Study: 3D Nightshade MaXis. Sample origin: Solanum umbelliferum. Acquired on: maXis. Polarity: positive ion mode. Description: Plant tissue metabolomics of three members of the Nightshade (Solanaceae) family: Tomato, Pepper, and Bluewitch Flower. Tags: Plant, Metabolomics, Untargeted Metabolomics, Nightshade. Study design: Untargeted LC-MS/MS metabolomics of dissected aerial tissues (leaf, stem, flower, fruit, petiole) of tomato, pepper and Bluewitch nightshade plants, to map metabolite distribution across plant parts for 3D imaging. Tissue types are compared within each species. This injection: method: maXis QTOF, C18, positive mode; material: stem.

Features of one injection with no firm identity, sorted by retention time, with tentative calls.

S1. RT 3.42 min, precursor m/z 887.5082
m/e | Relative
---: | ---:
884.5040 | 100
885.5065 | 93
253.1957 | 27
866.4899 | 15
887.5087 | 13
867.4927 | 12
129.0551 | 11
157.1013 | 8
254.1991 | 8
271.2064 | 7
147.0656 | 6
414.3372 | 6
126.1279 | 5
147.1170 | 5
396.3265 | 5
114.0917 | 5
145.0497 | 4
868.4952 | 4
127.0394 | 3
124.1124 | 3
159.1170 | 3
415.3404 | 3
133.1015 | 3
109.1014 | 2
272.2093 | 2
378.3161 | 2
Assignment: Fragments with one fitting formula: 157.1013 C12H13+, 126.1279 C8H16N+.

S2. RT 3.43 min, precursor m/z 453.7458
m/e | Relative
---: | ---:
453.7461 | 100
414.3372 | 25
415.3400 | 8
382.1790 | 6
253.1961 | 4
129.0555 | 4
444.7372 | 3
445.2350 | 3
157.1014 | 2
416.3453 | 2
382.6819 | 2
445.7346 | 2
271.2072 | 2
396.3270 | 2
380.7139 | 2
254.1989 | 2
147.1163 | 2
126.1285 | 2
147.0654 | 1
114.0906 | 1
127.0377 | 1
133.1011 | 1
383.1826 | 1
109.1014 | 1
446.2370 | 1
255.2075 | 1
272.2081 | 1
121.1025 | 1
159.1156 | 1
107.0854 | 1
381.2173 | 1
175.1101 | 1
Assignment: Fragments with one fitting formula: 157.1014 C12H13+, 126.1285 C8H16N+.

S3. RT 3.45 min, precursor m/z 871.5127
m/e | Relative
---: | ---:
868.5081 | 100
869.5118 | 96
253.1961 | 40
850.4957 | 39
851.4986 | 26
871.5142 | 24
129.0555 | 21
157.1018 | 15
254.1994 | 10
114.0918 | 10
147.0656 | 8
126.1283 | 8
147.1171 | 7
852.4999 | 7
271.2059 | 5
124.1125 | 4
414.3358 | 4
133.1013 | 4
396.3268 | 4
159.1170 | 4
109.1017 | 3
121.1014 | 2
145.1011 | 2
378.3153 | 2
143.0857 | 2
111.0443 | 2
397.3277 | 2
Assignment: Fragments with one fitting formula: 157.1018 C12H13+, 126.1283 C8H16N+.

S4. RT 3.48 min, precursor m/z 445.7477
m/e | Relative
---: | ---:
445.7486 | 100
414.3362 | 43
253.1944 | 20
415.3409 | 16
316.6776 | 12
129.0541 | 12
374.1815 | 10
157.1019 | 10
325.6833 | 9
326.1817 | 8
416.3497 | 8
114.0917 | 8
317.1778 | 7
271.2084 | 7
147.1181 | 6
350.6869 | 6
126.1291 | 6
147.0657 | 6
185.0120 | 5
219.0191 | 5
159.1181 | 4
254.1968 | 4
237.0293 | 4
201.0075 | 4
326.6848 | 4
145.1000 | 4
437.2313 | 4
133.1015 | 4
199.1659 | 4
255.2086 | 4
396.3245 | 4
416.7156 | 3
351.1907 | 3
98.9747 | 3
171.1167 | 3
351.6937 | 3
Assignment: Fragments with one fitting formula: 171.1167 C13H15+, 157.1019 C12H13+, 133.1015 C10H13+.

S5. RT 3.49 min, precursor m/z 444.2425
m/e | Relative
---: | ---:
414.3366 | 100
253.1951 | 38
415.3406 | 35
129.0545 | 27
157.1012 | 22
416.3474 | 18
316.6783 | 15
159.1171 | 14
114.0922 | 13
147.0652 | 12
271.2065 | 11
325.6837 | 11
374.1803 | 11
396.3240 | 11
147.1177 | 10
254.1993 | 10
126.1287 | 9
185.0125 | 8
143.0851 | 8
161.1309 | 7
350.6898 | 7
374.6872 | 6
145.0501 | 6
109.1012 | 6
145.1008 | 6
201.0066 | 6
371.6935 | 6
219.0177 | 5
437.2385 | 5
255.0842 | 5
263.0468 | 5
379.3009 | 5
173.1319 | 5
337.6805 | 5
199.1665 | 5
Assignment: Fragments with one fitting formula: 159.1171 C12H15+, 157.1012 C12H13+, 145.1008 C11H13+, 143.0851 C11H11+, 126.1287 C8H16N+, 114.0922 C6H12NO+, 109.1012 C8H13+.

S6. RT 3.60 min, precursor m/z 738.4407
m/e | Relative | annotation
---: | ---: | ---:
738.4410 | 100 | C39H64NO12+ precursor
253.1960 | 29 | C19H25+
157.1006 | 11 | C12H13+
720.4347 | 10 | C39H62NO11+
114.0893 | 9 | 
271.2039 | 9 | C19H27O+
414.3327 | 8 | 
577.3582 | 8 | C29H53O11+
133.1012 | 6 | C10H13+
255.2072 | 6 | 
254.1953 | 5 | 
736.4229 | 5 | 
159.1166 | 5 | C12H15+
Assignment: [M+H]+ of C39H63NO12; a weak lead is CC1CCC2(NC1)OC1CC3C4CC=C5CC(OC6OC(CO)C(O)C(OC7OC(CO)C(O)C(O)C7O)C6O)CCC5(C)C4CCC3(C)C1C2C or something close to it. Class: Steroids and steroid derivatives. (p = 0.52).
Chance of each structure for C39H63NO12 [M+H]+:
- CC1CCC2(NC1)OC1CC3C4CC=C5CC(OC6OC(CO)C(O)C(OC7OC(CO)C(O)C(O)C7O)C6O)CCC5(C)C4CCC3(C)C1C2C, p=20%
- CC1CCC(C(C)C2C(O)CC3C4CC=C5CC(OC6OC(CO)C(OC7OC(CO)C(O)C(O)C7O)C(O)C6O)CCC5(C)C4CCC32C)=NC1, p=8%
- CC1CCC2(NC1)OC1CC3C4CC=C5CC(OC6OC(CO)C(OC7OC(CO)C(O)C(O)C7O)C(O)C6O)CCC5(C)C4CCC3(C)C1C2C (in silico), p=5%
- not listed, p=67%

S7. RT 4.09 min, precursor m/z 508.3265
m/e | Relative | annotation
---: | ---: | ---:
344.2794 | 100 | C19H38NO4+
326.2690 | 45 | C19H36NO3+
252.2324 | 36 | C16H30NO+
345.2829 | 18 | 
508.3256 | 17 | C28H46NO7+ precursor
147.0438 | 16 | C9H7O2+
270.2433 | 10 | C16H32NO2+
165.0545 | 7 | C9H9O3+
327.2726 | 7 | 
253.2359 | 7 | 
308.2577 | 4 | C19H34NO2+
346.2841 | 4 | 
109.1009 | 3 | 
282.2430 | 3 | 
362.2901 | 2 | 
235.2065 | 2 | 
119.0484 | 2 | 
Assignment: Tentative composition C28H46NO7+. (p = 0.78)

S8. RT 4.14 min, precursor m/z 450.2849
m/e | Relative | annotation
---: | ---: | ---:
270.2431 | 100 | C16H32NO2+
271.2465 | 28 | 
163.0390 | 27 | C9H7O3+
252.2321 | 23 | C16H30NO+
450.2851 | 11 | C25H40NO6+ precursor
181.0493 | 11 | C9H9O4+
109.1031 | 9 | 
253.2353 | 6 | 
156.1371 | 6 | C9H18NO+
164.0419 | 5 | 
Assignment: Tentative composition C25H40NO6+. (p = 0.61)

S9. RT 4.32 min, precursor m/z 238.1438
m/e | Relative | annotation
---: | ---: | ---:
178.1230 | 100 | C11H16NO+
238.1439 | 22 | C13H20NO3+ precursor
179.1253 | 17 | 
136.1120 | 13 | C9H14N+
148.0760 | 6 | C9H10NO+
109.0634 | 4 | 
150.1293 | 4 | 
119.0867 | 4 | 
121.0897 | 3 | 
137.0967 | 2 | 
Assignment: Ion C13H20NO3+, likely [M+H]+ of C13H19NO3; structure open. (p = 0.86)

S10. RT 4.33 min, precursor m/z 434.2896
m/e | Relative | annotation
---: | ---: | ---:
270.2422 | 100 | C16H32NO2+
252.2323 | 26 | C16H30NO+
147.0439 | 25 | C9H7O2+
271.2450 | 22 | 
165.0538 | 14 | C9H9O3+
434.2873 | 12 | C25H40NO5+ precursor
148.0468 | 7 | 
253.2345 | 7 | 
135.1158 | 3 | 
272.2507 | 2 | 
Assignment: Tentative composition C25H40NO5+. (p = 0.75)

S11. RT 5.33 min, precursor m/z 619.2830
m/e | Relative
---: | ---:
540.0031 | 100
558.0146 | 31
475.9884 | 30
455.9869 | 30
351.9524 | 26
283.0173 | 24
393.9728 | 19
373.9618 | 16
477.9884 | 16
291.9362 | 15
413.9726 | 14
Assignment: The ion is C27H49NaO12P+. This scan alone may not settle the call. Some main peaks are unassigned, so the spectrum may be mixed.

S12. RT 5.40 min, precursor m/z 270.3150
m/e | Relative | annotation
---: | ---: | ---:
270.3157 | 100 | C18H40N+ precursor
158.1908 | 11 | C10H24N+
136.9304 | 4 | 
Assignment: The ion is C18H40N+. Class: Organonitrogen compounds. (p = 0.99)

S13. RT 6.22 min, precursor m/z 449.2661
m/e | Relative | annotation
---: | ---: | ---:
337.2744 | 100 | C21H37O3+
338.2776 | 24 | 
169.0266 | 21 | C4H10O5P+
112.9998 | 12 | CH6O4P+
245.2260 | 7 | C18H29+
121.1025 | 6 | 
263.2386 | 6 | C18H31O+
135.1159 | 6 | C10H15+
339.2843 | 5 | 
109.1024 | 5 | C8H13+
91.0527 | 4 | 
401.1708 | 4 | 
165.1269 | 4 | 
203.1795 | 4 | 
133.0990 | 3 | 
Assignment: [M+H]+ of C22H41O7P; a weak lead is CCCCCC=CCC=CCCCCCCCC(=O)OCC(O)COP(=O)(O)OC or something close to it. Class: Glycerophospholipids. (p = 0.59).
Chance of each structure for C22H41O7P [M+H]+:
- CCCCCC=CCC=CCCCCCCCC(=O)OCC(O)COP(=O)(O)OC, p=59%
- CCCCCC=CCC=CCCCCCCCC(=O)OC(CO)COP(=O)(O)OC (in silico), p=4%
- not listed, p=37%

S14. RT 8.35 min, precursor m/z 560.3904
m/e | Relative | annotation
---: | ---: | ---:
560.3915 | 100 | C31H55NNaO6+ precursor
500.3685 | 24 | C29H51NNaO4+
388.2458 | 24 | C21H35NNaO4+
254.1398 | 16 | C13H20NO4+
236.1288 | 15 | C13H18NO3+
305.1721 | 12 | 
448.2657 | 12 | C23H39NNaO6+
501.3702 | 11 | 
558.3748 | 10 | 
389.2446 | 10 | 
197.0803 | 10 | C10H13O4+
446.2502 | 7 | C23H37NNaO6+
208.1311 | 6 | C10H19NNaO2+
449.2650 | 6 | 
190.1233 | 6 | C12H16NO+
163.1116 | 4 | C11H15O+
276.1209 | 4 | 
334.1226 | 4 | 
Assignment: Ion C31H55NNaO6+, likely [M+Na]+ of C31H55NO6; structure open. (p = 0.82)

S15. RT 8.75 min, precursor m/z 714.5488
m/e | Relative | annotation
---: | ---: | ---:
262.2528 | 100 | C18H32N+
280.2614 | 20 | C18H34NO+
263.2554 | 17 | 
534.4853 | 14 | C34H64NO3+
516.4747 | 14 | 
272.2585 | 11 | C16H34NO2+
250.2533 | 11 | C17H32N+
573.4849 | 8 | C37H65O4+
121.1021 | 8 | C9H13+
519.4953 | 8 | C38H63+
518.4946 | 8 | C34H64NO2+
574.4861 | 7 | 
281.2693 | 7 | 
696.5324 | 6 | 
517.4809 | 6 | 
601.5059 | 6 | C35H69O7+
251.2543 | 5 | 
109.0993 | 5 | 
Assignment: Tentatively the lipid HexCer 34:2;O3 (C40H75NO9, [M+H]+). (p = 0.52)

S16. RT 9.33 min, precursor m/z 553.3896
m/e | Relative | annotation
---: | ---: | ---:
313.1812 | 100 | 
553.3891 | 52 | C30H58NaO5S+ precursor
314.1843 | 19 | 
315.1791 | 6 | 
263.1979 | 6 | C15H28NaO2+
Assignment: Ion C30H58NaO5S+, likely [M+Na]+ of C30H58O5S; structure open. (p = 0.71).
Chance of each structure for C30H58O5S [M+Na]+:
- Didodecyl 3,3'-sulphinylbispropionate, CCCCCCCCCCCCOC(=O)CC[S+]([O-])CCC(=O)OCCCCCCCCCCCC, p=37%
- not listed, p=63%
